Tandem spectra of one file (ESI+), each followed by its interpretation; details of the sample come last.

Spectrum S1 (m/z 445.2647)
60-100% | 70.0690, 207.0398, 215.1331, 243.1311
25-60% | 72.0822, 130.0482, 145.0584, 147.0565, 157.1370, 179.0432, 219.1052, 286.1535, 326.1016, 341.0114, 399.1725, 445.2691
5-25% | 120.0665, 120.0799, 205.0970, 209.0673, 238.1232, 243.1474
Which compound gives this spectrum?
Low-mass fragments fit 120.0665 C4H10NO3+. Eluted at 12.3 min.

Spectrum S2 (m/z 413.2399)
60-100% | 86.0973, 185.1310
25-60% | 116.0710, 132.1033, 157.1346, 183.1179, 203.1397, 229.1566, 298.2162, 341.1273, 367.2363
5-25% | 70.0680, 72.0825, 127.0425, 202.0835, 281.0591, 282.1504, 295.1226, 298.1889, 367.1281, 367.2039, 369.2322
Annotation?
Losses from the precursor: CH2O2 to 367.2363. Low-mass fragments fit 157.1346 C8H17N2O+, 132.1033 C6H14NO2+, 116.0710 C5H10NO2+, 86.0973 C5H12N+. Eluted at 12.3 min.

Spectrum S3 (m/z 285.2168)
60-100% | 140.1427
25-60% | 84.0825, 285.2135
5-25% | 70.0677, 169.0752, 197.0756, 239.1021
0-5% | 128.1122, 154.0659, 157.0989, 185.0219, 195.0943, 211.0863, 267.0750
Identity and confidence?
Low-mass fragments fit 140.1427 C9H18N+. Candidate ion formulas, none certain: C15H29N2O3+ (score 0.22, explains 28%). Eluted at 12.3 min.

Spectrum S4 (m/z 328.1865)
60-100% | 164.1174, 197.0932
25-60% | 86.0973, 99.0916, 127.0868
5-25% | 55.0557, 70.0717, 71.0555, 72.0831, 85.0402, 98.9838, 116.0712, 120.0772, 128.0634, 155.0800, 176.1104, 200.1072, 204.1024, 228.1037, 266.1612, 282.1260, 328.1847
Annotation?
Low-mass fragments fit 116.0712 C5H10NO2+, 99.0916 C5H11N2+, 86.0973 C5H12N+, 85.0402 C3H5N2O+. Candidate ion formulas, none certain: C15H26N3O5+ (score 0.29, explains 66%). Eluted at 12.3 min.

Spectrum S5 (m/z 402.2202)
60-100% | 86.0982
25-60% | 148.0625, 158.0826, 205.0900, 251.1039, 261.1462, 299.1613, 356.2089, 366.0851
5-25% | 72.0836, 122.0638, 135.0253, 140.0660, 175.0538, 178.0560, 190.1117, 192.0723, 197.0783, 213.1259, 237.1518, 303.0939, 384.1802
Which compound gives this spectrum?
No annotation. Eluted at 12.3 min.

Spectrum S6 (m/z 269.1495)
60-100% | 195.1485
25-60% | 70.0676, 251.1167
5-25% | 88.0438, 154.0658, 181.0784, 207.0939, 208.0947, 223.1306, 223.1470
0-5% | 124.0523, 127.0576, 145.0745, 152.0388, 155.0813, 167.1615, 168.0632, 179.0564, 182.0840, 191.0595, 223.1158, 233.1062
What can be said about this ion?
Candidate ion formulas, none certain: C13H21N2O4+ (score 0.49, explains 45%). Eluted at 12.3 min.

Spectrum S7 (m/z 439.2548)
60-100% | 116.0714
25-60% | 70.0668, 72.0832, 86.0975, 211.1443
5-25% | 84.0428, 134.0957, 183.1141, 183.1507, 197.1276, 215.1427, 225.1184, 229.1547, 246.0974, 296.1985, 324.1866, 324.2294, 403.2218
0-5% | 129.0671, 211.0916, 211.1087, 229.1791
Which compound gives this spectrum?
C21H35N4O6+; most likely C21H34N4O6 as [M+H]+. No structure assigned. Eluted at 12.3 min.
Peaks:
324.2294 C17H30N3O3+
296.1985 C15H26N3O3+
246.0974 C10H16NO6+
229.1547 C11H21N2O3+
225.1184 C6H17N4O5+
215.1427 C15H19O+
211.1443 C11H19N2O2+
211.1087 C10H15N2O3+
197.1276 C10H17N2O2+
183.1507 C10H19N2O+
183.1141 C9H15N2O2+
134.0957 C9H12N+
129.0671 C5H9N2O2+
116.0714 C5H10NO2+
86.0975 C5H12N+

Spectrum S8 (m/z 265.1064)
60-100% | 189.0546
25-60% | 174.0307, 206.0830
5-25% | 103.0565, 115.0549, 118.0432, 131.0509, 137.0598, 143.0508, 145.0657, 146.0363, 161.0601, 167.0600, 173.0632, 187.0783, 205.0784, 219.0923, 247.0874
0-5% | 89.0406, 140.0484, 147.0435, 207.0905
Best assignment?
Tentative composition C14H17O5+. Another ion of the same compound would help confirm this. Eluted at 12.3 min.
Peaks:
189.0546 C11H9O3+ (C3H8O2 lost)
174.0307 C10H6O3+•
161.0601 C10H9O2+
147.0435 C9H7O2+
146.0363 C9H6O2+•
145.0657 C10H9O+
137.0598 C8H9O2+
115.0549 C9H7+

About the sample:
Source given for the study: vinegar
Mass spectrometer: Agilent 5977B,  TripleTOF5600
Material: commercial vinegar
Data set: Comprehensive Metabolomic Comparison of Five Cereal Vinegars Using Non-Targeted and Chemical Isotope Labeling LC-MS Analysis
Keywords: GC-MS, LC-MS
Accession: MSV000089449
